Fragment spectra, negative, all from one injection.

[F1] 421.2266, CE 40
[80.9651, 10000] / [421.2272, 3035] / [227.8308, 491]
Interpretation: Tentatively Docusate, CCCCC(CC)COC(=O)CC(C(=O)OCC(CC)CCCC)S(=O)(=O)O (C20H38O7S, [M-H]-). Class: Fatty Acyls. Retention time: 72 s.
Peaks: 80.9651 = HO3S-; 421.2272 = C20H37O7S- (precursor)
Chance of each structure for C20H38O7S [M-H]-: 0.61 Docusate, CCCCC(CC)COC(=O)CC(C(=O)OCC(CC)CCCC)S(=O)(=O)O; 0.10 1,4-dioctoxy-1,4-dioxobutane-2-sulfonic acid, CCCCCCCCOC(=O)CC(C(=O)OCCCCCCCC)S(=O)(=O)O; 0.29 none of these

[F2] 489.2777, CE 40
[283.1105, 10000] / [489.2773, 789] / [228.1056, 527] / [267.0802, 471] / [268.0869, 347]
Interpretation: Ion C28H42O5P-, likely [M-H]- of C28H43O5P; structure open. Retention time: 73 s.
Peaks: 283.1105 = C14H20O4P-; 489.2773 = C28H42O5P- (precursor)

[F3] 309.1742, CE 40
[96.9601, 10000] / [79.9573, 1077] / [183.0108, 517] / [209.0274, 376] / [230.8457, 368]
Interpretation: Formula candidates: C14H29O5S- (score 0.42, explains 51%). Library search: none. Retention time: 73 s.

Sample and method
MS platform: Thermo Q Exactive HF-X Orbitrap
Method: data-dependent MS/MS, negative mode
Run type: pooled QC
Sample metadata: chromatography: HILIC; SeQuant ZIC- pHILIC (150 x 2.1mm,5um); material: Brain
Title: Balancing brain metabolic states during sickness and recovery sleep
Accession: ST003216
